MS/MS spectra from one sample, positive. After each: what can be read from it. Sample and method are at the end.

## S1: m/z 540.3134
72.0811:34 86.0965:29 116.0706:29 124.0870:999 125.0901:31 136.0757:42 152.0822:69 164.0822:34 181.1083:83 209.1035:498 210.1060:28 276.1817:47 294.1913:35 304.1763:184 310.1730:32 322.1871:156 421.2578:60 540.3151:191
Likely formula C24H41N7O7 ([M+H]+, ion C24H42N7O7+). Class: Polypeptides. Confidence 0.90. Elutes at 55 s.
Peak assignments: 124.0870 = C6H10N3+ | 136.0757 = C8H10NO+ | 152.0822 = C7H10N3O+ | 181.1083 = C8H13N4O+ | 209.1035 = C9H13N4O2+ | 276.1817 = C14H22N5O+ | 540.3151 = C24H42N7O7+ (precursor)

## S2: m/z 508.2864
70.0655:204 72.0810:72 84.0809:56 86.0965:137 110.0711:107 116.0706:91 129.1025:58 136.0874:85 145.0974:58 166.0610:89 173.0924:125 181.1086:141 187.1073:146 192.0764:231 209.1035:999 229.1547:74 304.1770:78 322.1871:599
Likely formula C23H37N7O6 ([M+H]+, ion C23H38N7O6+). Class: Polypeptides. Confidence 0.80. Elutes at 55 s.
Peak assignments: 70.0655 = C4H8N+ | 72.0810 = C4H10N+ | 84.0809 = C5H10N+ | 86.0965 = C5H12N+ | 110.0711 = C5H8N3+ | 116.0706 = C5H10NO2+ | 129.1025 = C6H13N2O+ | 136.0874 = C7H10N3+ | 145.0974 = C6H13N2O2+ | 166.0610 = C7H8N3O2+ | 173.0924 = C7H13N2O3+ | 181.1086 = C8H13N4O+ | 187.1073 = C8H15N2O3+ | 192.0764 = C9H10N3O2+ | 209.1035 = C9H13N4O2+ | 229.1547 = C11H21N2O3+ | 304.1770 = C15H22N5O2+ | 322.1871 = C15H24N5O3+

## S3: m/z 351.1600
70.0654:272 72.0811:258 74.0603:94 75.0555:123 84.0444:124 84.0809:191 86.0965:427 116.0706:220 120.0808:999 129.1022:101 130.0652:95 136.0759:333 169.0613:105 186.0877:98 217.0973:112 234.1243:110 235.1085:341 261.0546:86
Small ions: 136.0759 C8H10NO+, 130.0652 C9H8N+, 129.1022 C6H13N2O+, 120.0808 C8H10N+, 116.0706 C5H10NO2+, 86.0965 C5H12N+, 84.0809 C5H10N+, 84.0444 C4H6NO+, 75.0555 C2H7N2O+, 74.0603 C3H8NO+, 72.0811 C4H10N+, 70.0654 C4H8N+. Formula candidates: C13H28N4O3PS+, score 0.11. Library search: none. Elutes at 55 s.

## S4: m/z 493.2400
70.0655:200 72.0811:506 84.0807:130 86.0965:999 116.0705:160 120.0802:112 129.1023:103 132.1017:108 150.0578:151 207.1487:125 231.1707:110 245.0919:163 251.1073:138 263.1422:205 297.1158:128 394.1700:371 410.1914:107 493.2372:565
Small ions: 132.1017 C6H14NO2+, 129.1023 C6H13N2O+, 120.0802 C8H10N+, 116.0705 C5H10NO2+, 86.0965 C5H12N+, 84.0807 C5H10N+, 72.0811 C4H10N+, 70.0655 C4H8N+. No confident formula. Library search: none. Elutes at 55 s.

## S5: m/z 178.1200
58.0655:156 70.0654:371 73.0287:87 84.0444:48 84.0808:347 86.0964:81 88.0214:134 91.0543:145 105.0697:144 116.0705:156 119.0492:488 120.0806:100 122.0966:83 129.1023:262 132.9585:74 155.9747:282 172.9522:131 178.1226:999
Likely formula C11H15NO ([M+H]+, ion C11H16NO+). Confidence 0.83. Elutes at 56 s.
Peak assignments: 58.0655 = C3H8N+ | 70.0654 = C4H8N+ | 84.0444 = C4H6NO+ loss of C7H10 | 84.0808 = C5H10N+ loss of C6H6O | 86.0964 = C5H12N+ loss of C6H4O | 91.0543 = C7H7+ loss of C4H9NO | 105.0697 = C8H9+ loss of C3H7NO | 119.0492 = C8H7O+ loss of C3H9N | 120.0806 = C8H10N+ loss of C3H6O | 122.0966 = C8H12N+ loss of C3H4O | 178.1226 = C11H16NO+ (precursor)

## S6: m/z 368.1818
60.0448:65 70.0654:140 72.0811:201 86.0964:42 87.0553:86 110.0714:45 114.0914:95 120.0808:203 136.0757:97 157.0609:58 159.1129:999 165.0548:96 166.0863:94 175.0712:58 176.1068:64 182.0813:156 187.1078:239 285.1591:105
[M+H]+ of C17H25N3O6; a weak lead is Ser-Val-Tyr, CC(C)C(NC(=O)C(N)CO)C(=O)NC(Cc1ccc(O)cc1)C(=O)O or something close to it. Confidence 0.52. Elutes at 56 s.
Peak assignments: 60.0448 = C2H6NO+ | 70.0654 = C4H8N+ | 72.0811 = C4H10N+ | 86.0964 = C5H12N+ | 87.0553 = C3H7N2O+ | 110.0714 = C5H8N3+ | 114.0914 = C6H12NO+ | 120.0808 = C8H10N+ | 136.0757 = C8H10NO+ | 157.0609 = C6H9N2O3+ | 159.1129 = C7H15N2O2+ | 165.0548 = C9H9O3+ | 166.0863 = C9H12NO2+ | 175.0712 = C6H11N2O4+ | 176.1068 = C11H14NO+ | 182.0813 = C9H12NO3+ | 187.1078 = C8H15N2O3+
Structure candidates for C17H25N3O6 [M+H]+, most likely first: 0.28 Ser-Val-Tyr, CC(C)C(NC(=O)C(N)CO)C(=O)NC(Cc1ccc(O)cc1)C(=O)O | 0.05 Val-Ser-Tyr, CC(C)C(N)C(=O)NC(CO)C(=O)NC(Cc1ccc(O)cc1)C(=O)O | 0.67 none of these

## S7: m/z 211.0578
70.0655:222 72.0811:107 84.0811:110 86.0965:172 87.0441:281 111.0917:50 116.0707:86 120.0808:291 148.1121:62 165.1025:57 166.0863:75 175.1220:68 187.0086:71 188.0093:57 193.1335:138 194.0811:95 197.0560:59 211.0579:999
Small ions: 87.0441 C4H7O2+. No confident formula. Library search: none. Elutes at 57 s.

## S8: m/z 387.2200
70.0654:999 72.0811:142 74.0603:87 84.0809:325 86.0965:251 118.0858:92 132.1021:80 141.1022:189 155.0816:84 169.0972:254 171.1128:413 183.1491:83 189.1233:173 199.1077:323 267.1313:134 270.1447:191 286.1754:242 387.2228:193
Small ions: 171.1128 C8H15N2O2+, 169.0972 C8H13N2O2+, 155.0816 C7H11N2O2+, 141.1022 C7H13N2O+, 132.1021 C6H14NO2+, 118.0858 C5H12NO2+, 86.0965 C5H12N+, 84.0809 C5H10N+, 74.0603 C3H8NO+, 72.0811 C4H10N+, 70.0654 C4H8N+. No confident formula. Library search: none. Elutes at 57 s.

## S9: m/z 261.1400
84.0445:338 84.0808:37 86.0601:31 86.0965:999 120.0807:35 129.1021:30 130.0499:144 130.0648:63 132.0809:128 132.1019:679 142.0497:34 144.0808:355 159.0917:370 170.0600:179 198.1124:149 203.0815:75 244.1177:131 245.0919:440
Small ions: 144.0808 C10H10N+, 130.0648 C9H8N+, 86.0965 C5H12N+, 84.0445 C4H6NO+. No confident formula. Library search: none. Elutes at 58 s.

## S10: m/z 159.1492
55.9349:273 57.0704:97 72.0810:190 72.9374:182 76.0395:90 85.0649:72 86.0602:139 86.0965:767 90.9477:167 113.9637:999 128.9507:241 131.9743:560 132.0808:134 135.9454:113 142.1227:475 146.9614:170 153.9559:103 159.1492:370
[M+H]+ of C8H18N2O, probably C3:0 Cadaverine, CCC(=O)NCCCCCN. Much of the strong signal is not assigned to this ion. Elutes at 58 s.

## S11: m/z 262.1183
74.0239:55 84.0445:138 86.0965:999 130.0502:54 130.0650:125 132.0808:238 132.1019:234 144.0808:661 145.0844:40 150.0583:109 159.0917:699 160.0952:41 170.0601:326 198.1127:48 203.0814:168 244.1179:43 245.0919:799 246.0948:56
Likely Trp-gly, NC(Cc1c[nH]c2ccccc12)C(=O)NCC(=O)O or a close isomer (C13H15N3O3, [M+H]+). Class: Carboxylic acids and derivatives. Confidence 0.78. Elutes at 59 s.
Peak assignments: 74.0239 = C2H4NO2+ | 84.0445 = C4H6NO+ | 86.0965 = C5H12N+ | 130.0502 = C5H8NO3+ | 130.0650 = C9H8N+ | 132.0808 = C9H10N+ | 144.0808 = C10H10N+ | 159.0917 = C10H11N2+ | 170.0601 = C11H8NO+ loss of C2H8N2O2 | 203.0814 = C11H11N2O2+ loss of C2H5NO | 245.0919 = C13H13N2O3+ loss of NH3
Structure candidates for C13H15N3O3 [M+H]+, most likely first: 0.78 Trp-gly, NC(Cc1c[nH]c2ccccc12)C(=O)NCC(=O)O | 0.22 none of these

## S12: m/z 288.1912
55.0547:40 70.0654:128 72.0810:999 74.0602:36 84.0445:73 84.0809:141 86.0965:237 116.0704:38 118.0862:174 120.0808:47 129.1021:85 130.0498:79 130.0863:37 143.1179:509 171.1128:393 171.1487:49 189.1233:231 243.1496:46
[M+H]+ of C13H25N3O4; a weak lead is Val-Ala-Val, CC(NC(=O)C(N)C(C)C)C(=O)NC(C(=O)O)C(C)C or something close to it. Class: Polypeptides. Confidence 0.51. Elutes at 59 s.
Peak assignments: 55.0547 = C4H7+ | 70.0654 = C4H8N+ | 72.0810 = C4H10N+ | 84.0445 = C4H6NO+ | 84.0809 = C5H10N+ | 86.0965 = C5H12N+ | 118.0862 = C5H12NO2+ | 120.0808 = C8H10N+ | 129.1021 = C6H13N2O+ | 130.0498 = C5H8NO3+ | 143.1179 = C7H15N2O+ | 171.1128 = C8H15N2O2+ | 171.1487 = C9H19N2O+ | 189.1233 = C8H17N2O3+ loss of C5H9NO
Structure candidates for C13H25N3O4 [M+H]+, most likely first: 0.51 Val-Ala-Val, CC(NC(=O)C(N)C(C)C)C(=O)NC(C(=O)O)C(C)C | 0.49 none of these

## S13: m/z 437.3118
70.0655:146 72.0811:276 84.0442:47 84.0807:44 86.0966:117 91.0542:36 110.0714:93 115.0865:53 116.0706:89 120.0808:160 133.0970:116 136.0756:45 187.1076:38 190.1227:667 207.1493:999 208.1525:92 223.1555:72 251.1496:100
Formula candidates: C23H41N4O4+, score 0.67. If right, neutral C23H40N4O4, [M+H]+. Under C23H41N4O4+: fragment formulas: 251.1496 C12H19N4O2+, 223.1555 C11H19N4O+, 207.1493 C12H19N2O+, 190.1227 C12H16NO+, 136.0756 C8H10NO+, 133.0970 C5H13N2O2+, 120.0808 C8H10N+, 116.0706 C5H10NO2+, 115.0865 C5H11N2O+, 110.0714 C5H8N3+, 86.0966 C5H12N+, 84.0807 C5H10N+, 84.0442 C4H6NO+, 72.0811 C4H10N+, 70.0655 C4H8N+. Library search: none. Elutes at 60 s.

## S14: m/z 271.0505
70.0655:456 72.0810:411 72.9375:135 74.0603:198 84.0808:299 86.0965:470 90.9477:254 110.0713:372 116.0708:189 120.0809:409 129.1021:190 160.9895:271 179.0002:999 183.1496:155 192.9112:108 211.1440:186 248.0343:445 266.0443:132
Probably not a sample metabolite as such: iron adduct ion, FeC10H17NO4+. Confidence 0.55. Elutes at 60 s.

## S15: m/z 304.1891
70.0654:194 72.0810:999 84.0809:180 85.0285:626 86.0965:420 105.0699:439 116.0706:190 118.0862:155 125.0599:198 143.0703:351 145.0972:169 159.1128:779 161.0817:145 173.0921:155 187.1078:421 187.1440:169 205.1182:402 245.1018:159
Small ions: 143.0703 C7H11O3+, 125.0599 C7H9O2+, 118.0862 C5H12NO2+, 116.0706 C5H10NO2+, 105.0699 C8H9+, 86.0965 C5H12N+, 85.0285 C4H5O2+, 84.0809 C5H10N+, 72.0810 C4H10N+, 70.0654 C4H8N+. No confident formula. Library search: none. Elutes at 61 s.

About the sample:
Organism or sample type: Homo sapiens
Instrument: Q Exactive
Preparation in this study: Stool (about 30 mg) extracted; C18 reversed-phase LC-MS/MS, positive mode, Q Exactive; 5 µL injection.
This injection: clinical group: inflammatory bowel disease; material: feces; method: C18 reversed-phase, positive mode, Q Exactive
Study: SEED - Hyperbaric
Tags: stool
